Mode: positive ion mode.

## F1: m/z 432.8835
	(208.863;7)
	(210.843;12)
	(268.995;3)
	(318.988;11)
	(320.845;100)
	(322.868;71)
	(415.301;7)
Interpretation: Likely inorganic or metal-containing ion. This scan alone may not settle the call. tR 82.6 min.

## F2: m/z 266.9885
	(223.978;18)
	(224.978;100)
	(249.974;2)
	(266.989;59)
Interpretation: Likely inorganic or metal-containing ion. tR 82.6 min.

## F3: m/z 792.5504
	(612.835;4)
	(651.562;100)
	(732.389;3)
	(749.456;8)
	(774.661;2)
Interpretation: The ion is C45H79NO8P+. Class: Glycerophospholipids. This scan alone may not settle the call. tR 82.7 min.

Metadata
Organism or sample type: Mus musculus
Acquired on: LTQ Orbitrap Velos
Treatment: wild-type West Nile virus
Time: 1 days
Method: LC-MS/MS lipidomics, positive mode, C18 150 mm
Material: brain cortex
Extract: MPLEx chloroform/methanol, lipid phase
Strain: C57BL/6J
Project: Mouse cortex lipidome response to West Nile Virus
